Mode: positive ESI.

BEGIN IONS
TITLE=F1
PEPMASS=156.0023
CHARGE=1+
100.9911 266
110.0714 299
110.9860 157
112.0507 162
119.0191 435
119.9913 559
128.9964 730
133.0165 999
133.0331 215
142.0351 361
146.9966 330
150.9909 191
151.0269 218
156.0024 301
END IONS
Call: Unassigned. RT = 0.3 min

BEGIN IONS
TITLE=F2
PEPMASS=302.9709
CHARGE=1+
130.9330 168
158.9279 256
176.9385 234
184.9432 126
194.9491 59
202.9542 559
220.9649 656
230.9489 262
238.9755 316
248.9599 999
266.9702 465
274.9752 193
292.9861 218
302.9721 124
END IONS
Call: Reads as inorganic or metal-containing ion. (p = 0.80). RT = 0.4 min

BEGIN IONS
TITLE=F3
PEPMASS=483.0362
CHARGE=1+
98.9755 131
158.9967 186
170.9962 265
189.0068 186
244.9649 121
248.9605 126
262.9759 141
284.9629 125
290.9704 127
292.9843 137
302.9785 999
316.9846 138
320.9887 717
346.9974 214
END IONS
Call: Reads as inorganic or metal-containing ion. (p = 0.65). RT = 0.4 min

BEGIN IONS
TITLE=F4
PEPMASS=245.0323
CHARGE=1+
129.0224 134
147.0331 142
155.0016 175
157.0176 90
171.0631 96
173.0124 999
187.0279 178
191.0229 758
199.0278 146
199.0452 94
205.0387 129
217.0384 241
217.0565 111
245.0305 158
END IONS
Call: Mass differences fit CO to 217.0384, CH2O2 to 199.0278. RT = 0.5 min

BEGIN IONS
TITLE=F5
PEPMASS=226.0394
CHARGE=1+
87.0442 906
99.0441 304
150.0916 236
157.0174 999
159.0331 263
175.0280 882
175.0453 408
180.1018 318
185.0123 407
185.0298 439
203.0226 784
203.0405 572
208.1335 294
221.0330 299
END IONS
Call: Fragments with one fitting formula: 99.0441 C5H7O2+, 87.0442 C4H7O2+. RT = 0.5 min

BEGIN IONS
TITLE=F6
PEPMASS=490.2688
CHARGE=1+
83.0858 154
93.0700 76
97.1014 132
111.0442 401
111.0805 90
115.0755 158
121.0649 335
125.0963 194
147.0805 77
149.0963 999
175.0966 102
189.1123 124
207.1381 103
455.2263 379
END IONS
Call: Fragments with one fitting formula: 149.0963 C10H13O+, 125.0963 C8H13O+, 121.0649 C8H9O+, 115.0755 C6H11O2+, 111.0805 C7H11O+, 111.0442 C6H7O2+, 97.1014 C7H13+, 93.0700 C7H9+, 83.0858 C6H11+. RT = 4.6 min

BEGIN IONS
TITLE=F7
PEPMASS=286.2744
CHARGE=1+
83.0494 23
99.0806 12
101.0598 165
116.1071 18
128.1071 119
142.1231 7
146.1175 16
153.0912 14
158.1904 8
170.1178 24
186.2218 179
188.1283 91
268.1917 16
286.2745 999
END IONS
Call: Likely formula C17H36NO2 ([M]+, ion C17H36NO2+). Class: Fatty Acyls. (p = 0.82). RT = 4.7 min.
Peaks: 83.0494 C5H7O+ | 99.0806 C6H11O+ | 101.0598 C5H9O2+ | 116.1071 C6H14NO+ | 128.1071 C7H14NO+ | 146.1175 C7H16NO2+ | 158.1904 C10H24N+ | 186.2218 C12H28N+ | 286.2745 C17H36NO2+ precursor
Ranked candidates for C17H36NO2 [M]+: CCCCCCCCCC[N+](C)(C)CCCCC(=O)O (in silico): 0.19 | something else: 0.81

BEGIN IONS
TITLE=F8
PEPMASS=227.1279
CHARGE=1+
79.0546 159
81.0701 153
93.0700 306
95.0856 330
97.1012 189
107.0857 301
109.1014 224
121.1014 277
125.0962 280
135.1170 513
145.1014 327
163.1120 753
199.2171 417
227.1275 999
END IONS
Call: Likely formula C12H18O4 ([M+H]+, ion C12H19O4+). (p = 0.83). RT = 5.0 min.
Peaks: 79.0546 C6H7+ | 81.0701 C6H9+ | 93.0700 C7H9+ | 95.0856 C7H11+ | 97.1012 C7H13+ | 107.0857 C8H11+ | 109.1014 C8H13+ | 121.1014 C9H13+ | 125.0962 C8H13O+ | 135.1170 C10H15+ (loss of C2H4O4) | 145.1014 C11H13+ (loss of CH6O4) | 163.1120 C11H15O+ (loss of CH2O2 + H2O) | 227.1275 C12H19O4+ precursor

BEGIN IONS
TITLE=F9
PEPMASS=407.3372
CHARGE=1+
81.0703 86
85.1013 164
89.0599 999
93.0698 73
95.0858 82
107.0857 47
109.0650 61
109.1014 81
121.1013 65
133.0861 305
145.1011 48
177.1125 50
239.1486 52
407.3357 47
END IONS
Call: Tentatively Laureth-5, CCCCCCCCCCCCOCCOCCOCCOCCOCCO or a related isomer (C22H46O6, [M+H]+). Class: Organooxygen compounds. (p = 0.55). RT = 5.7 min.
Peaks: 81.0703 C6H9+ | 85.1013 C6H13+ | 93.0698 C7H9+ | 95.0858 C7H11+ | 107.0857 C8H11+ | 109.0650 C7H9O+ | 109.1014 C8H13+ | 121.1013 C9H13+ | 145.1011 C11H13+ | 239.1486 C10H23O6+ | 407.3357 C22H47O6+ precursor
Ranked candidates for C22H46O6 [M+H]+: Laureth-5, CCCCCCCCCCCCOCCOCCOCCOCCOCCO: 0.15 | something else: 0.85

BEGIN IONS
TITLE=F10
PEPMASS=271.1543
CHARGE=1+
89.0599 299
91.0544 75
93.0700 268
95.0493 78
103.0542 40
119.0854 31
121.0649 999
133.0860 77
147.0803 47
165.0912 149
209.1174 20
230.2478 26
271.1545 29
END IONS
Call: [M+H]+ of C14H22O5, probably 2-[2-[2-(2-phenoxyethoxy)ethoxy]ethoxy]ethanol, OCCOCCOCCOCCOc1ccccc1. Class: Phenol ethers. (p = 0.77). RT = 6.4 min.
Peaks: 89.0599 C4H9O2+ (*CCOCCO) | 91.0544 C7H7+ | 93.0700 C7H9+ | 95.0493 C6H7O+ (*Oc1ccccc1) | 103.0542 C8H7+ | 121.0649 C8H9O+ (*CCOc1ccccc1) | 133.0860 C6H13O3+ (*CCOCCOCCO) | 147.0803 C10H11O+ | 165.0912 C10H13O2+ (*CCOCCOc1ccccc1) | 271.1545 C14H23O5+ precursor
Ranked candidates for C14H22O5 [M+H]+: 2-[2-[2-(2-phenoxyethoxy)ethoxy]ethoxy]ethanol, OCCOCCOCCOCCOc1ccccc1: 0.77 | something else: 0.23

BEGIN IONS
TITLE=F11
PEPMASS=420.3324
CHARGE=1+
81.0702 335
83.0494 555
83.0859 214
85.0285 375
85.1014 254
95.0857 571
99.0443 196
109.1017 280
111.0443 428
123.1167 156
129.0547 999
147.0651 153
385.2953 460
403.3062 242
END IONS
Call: Tentatively Span 40, CCCCCCCCCCCCCCCC(=O)OCC(O)C1OCC(O)C1O or a related isomer (C22H42O6, [M+NH4]+). Class: Fatty Acyls. (p = 0.51). RT = 6.7 min.
Peaks: 81.0702 C6H9+ | 83.0494 C5H7O+ | 83.0859 C6H11+ | 85.0285 C4H5O2+ | 85.1014 C6H13+ | 95.0857 C7H11+ | 99.0443 C5H7O2+ | 109.1017 C8H13+ | 111.0443 C6H7O2+ | 123.1167 C9H15+ | 129.0547 C6H9O3+ | 147.0651 C6H11O4+ | 385.2953 C22H41O5+ (loss of H2O + NH3) | 403.3062 C22H43O6+ (loss of NH3)
Ranked candidates for C22H42O6 [M+NH4]+: Span 40, CCCCCCCCCCCCCCCC(=O)OCC(O)C1OCC(O)C1O: 0.51 | CCCCCCCCCCCCCCCC(=O)OC(CO)C1OCC(O)C1O: 0.06 | (3,4,5-trihydroxyoxan-2-yl)methyl hexadecanoate, CCCCCCCCCCCCCCCC(=O)OCC1OCC(O)C(O)C1O: 0.04 | something else: 0.39

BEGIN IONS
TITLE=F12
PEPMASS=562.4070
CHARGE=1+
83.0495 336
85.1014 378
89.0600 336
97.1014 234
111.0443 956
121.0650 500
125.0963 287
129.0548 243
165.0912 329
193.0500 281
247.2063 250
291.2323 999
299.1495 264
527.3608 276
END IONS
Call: Fragments with one fitting formula: 129.0548 C6H9O3+, 125.0963 C8H13O+, 121.0650 C8H9O+, 111.0443 C6H7O2+, 97.1014 C7H13+, 89.0600 C4H9O2+, 85.1014 C6H13+, 83.0495 C5H7O+. Commonly read as 89.0600 (polyethylene glycol unit), though other structures fit. Formula candidates: C28H56N3O8+, score 0.27. RT = 7.0 min

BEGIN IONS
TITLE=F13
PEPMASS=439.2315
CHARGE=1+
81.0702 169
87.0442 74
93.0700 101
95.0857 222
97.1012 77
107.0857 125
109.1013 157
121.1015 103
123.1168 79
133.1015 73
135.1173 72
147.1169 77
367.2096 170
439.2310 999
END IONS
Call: Likely formula C21H36O8 ([M+Na]+, ion C21H36NaO8+). This ion alone may not settle the call. (p = 0.87). RT = 7.1 min.
Peaks: 81.0702 C6H9+ | 87.0442 C4H7O2+ | 93.0700 C7H9+ | 95.0857 C7H11+ | 97.1012 C7H13+ | 107.0857 C8H11+ | 109.1013 C8H13+ | 121.1015 C9H13+ | 123.1168 C9H15+ | 133.1015 C10H13+ | 135.1173 C10H15+ | 147.1169 C11H15+ | 367.2096 C18H32NaO6+ (loss of C3H4O2) | 439.2310 C21H36NaO8+ precursor

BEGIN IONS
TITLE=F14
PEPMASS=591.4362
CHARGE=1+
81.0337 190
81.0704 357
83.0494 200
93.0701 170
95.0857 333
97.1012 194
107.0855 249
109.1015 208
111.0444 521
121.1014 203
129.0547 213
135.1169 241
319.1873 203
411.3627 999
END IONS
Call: Fragments with one fitting formula: 135.1169 C10H15+, 129.0547 C6H9O3+, 121.1014 C9H13+, 111.0444 C6H7O2+, 109.1015 C8H13+, 107.0855 C8H11+, 97.1012 C7H13+, 95.0857 C7H11+, 93.0701 C7H9+, 83.0494 C5H7O+, 81.0704 C6H9+, 81.0337 C5H5O+. Formula candidates: C34H59N2O6+, score 0.19. RT = 7.2 min

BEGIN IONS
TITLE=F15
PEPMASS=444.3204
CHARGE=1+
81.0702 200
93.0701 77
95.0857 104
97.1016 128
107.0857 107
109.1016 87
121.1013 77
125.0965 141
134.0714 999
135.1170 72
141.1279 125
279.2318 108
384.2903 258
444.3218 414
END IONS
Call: Fragments with one fitting formula: 141.1279 C9H17O+, 135.1170 C10H15+, 134.0714 C7H8N3+, 125.0965 C8H13O+, 121.1013 C9H13+, 109.1016 C8H13+, 107.0857 C8H11+, 97.1016 C7H13+, 95.0857 C7H11+, 93.0701 C7H9+, 81.0702 C6H9+. RT = 7.2 min

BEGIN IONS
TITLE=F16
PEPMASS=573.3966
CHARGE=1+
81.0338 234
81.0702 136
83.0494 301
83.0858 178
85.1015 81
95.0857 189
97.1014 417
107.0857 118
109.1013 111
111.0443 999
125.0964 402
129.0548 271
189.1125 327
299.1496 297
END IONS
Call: Fragments with one fitting formula: 129.0548 C6H9O3+, 125.0964 C8H13O+, 111.0443 C6H7O2+, 109.1013 C8H13+, 107.0857 C8H11+, 97.1014 C7H13+, 95.0857 C7H11+, 85.1015 C6H13+, 83.0858 C6H11+, 83.0494 C5H7O+, 81.0702 C6H9+, 81.0338 C5H5O+. Formula candidates: C38H53O4+, score 0.10. RT = 7.3 min

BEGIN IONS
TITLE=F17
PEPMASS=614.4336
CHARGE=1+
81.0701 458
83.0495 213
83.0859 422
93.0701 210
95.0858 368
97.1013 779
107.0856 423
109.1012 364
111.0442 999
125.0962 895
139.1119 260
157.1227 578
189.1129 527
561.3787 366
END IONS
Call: Fragments with one fitting formula: 157.1227 C9H17O2+, 139.1119 C9H15O+, 125.0962 C8H13O+, 111.0442 C6H7O2+, 109.1012 C8H13+, 107.0856 C8H11+, 97.1013 C7H13+, 95.0858 C7H11+, 93.0701 C7H9+, 83.0859 C6H11+, 83.0495 C5H7O+, 81.0701 C6H9+. Formula candidates: C37H61NO4P+, score 0.12. RT = 7.4 min

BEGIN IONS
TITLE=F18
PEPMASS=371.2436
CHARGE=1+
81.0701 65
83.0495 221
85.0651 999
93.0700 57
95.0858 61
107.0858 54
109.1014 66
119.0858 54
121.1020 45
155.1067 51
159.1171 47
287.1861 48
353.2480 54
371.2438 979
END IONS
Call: Ion formula probably C20H35O6+. (p = 0.72). RT = 7.5 min.
Peaks: 81.0701 C6H9+ | 83.0495 C5H7O+ | 85.0651 C5H9O+ | 93.0700 C7H9+ | 95.0858 C7H11+ | 107.0858 C8H11+ | 109.1014 C8H13+ | 119.0858 C9H11+ | 121.1020 C9H13+ | 155.1067 C9H15O2+ | 159.1171 C12H15+ | 287.1861 C15H27O5+ (loss of C5H8O) | 371.2438 C20H35O6+ precursor

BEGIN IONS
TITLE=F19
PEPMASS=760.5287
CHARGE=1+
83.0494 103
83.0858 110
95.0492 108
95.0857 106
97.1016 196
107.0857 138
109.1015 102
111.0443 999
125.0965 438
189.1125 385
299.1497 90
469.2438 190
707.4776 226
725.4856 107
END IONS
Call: Fragments with one fitting formula: 125.0965 C8H13O+, 111.0443 C6H7O2+, 109.1015 C8H13+, 107.0857 C8H11+, 97.1016 C7H13+, 95.0857 C7H11+, 95.0492 C6H7O+, 83.0858 C6H11+, 83.0494 C5H7O+. RT = 7.8 min

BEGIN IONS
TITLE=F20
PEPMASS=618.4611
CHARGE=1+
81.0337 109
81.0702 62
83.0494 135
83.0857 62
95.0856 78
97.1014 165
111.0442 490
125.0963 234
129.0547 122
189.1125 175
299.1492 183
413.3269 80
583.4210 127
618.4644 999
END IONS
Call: Fragments with one fitting formula: 129.0547 C6H9O3+, 125.0963 C8H13O+, 111.0442 C6H7O2+, 97.1014 C7H13+, 95.0856 C7H11+, 83.0857 C6H11+, 83.0494 C5H7O+, 81.0702 C6H9+, 81.0337 C5H5O+. Formula candidates: C33H64NO9+, score 0.14. RT = 7.9 min

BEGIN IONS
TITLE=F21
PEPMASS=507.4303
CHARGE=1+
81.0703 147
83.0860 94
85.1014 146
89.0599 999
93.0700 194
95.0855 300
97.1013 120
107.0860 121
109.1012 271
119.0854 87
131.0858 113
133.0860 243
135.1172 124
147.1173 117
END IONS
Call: Fragments with one fitting formula: 147.1173 C11H15+, 135.1172 C10H15+, 133.0860 C6H13O3+, 131.0858 C10H11+, 119.0854 C9H11+, 109.1012 C8H13+, 107.0860 C8H11+, 97.1013 C7H13+, 95.0855 C7H11+, 93.0700 C7H9+, 89.0599 C4H9O2+, 85.1014 C6H13+, 83.0860 C6H11+, 81.0703 C6H9+. Commonly read as 133.0860 (polyethylene glycol unit), 89.0599 (polyethylene glycol unit), though other structures fit. RT = 7.9 min

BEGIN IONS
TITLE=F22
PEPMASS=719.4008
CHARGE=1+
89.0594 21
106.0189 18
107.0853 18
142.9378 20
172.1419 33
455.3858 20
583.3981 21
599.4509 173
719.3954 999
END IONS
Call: Fragments with one fitting formula: 107.0853 C8H11+, 89.0594 C4H9O2+. RT = 8.2 min

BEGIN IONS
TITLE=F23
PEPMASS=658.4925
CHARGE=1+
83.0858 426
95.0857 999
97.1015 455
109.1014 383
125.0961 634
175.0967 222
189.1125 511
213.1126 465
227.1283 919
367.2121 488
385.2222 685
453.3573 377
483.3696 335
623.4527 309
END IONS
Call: Ion formula probably C36H68NO9+. RT = 8.3 min.
Peaks: 83.0858 C6H11+ | 95.0857 C7H11+ | 97.1015 C7H13+ | 109.1014 C8H13+ | 125.0961 C8H13O+ | 175.0967 C8H15O4+ | 189.1125 C9H17O4+ | 213.1126 C11H17O4+ | 227.1283 C12H19O4+ | 385.2222 C20H33O7+ | 453.3573 C27H49O5+ | 483.3696 C28H51O6+ | 623.4527 C36H63O8+ (loss of H2O + NH3)

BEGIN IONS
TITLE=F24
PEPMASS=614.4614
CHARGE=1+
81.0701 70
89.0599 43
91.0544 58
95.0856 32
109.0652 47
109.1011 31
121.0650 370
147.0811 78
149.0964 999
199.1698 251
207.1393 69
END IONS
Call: Fragments with one fitting formula: 149.0964 C10H13O+, 121.0650 C8H9O+, 91.0544 C7H7+, 81.0701 C6H9+. Formula candidates: C34H64NO8+, score 0.18. RT = 8.4 min

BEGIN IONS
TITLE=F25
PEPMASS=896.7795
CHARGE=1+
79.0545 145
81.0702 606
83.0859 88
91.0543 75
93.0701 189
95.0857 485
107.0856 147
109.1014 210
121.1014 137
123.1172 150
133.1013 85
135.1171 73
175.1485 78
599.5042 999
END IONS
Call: Fragments with one fitting formula: 135.1171 C10H15+, 133.1013 C10H13+, 123.1172 C9H15+, 121.1014 C9H13+, 109.1014 C8H13+, 107.0856 C8H11+, 95.0857 C7H11+, 93.0701 C7H9+, 91.0543 C7H7+, 83.0859 C6H11+, 81.0702 C6H9+, 79.0545 C6H7+. RT = 9.6 min

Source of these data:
Study organism: Homo sapiens
Acquired on: Q Exactive
Run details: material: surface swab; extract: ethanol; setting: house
Study: Homechem LCMS data
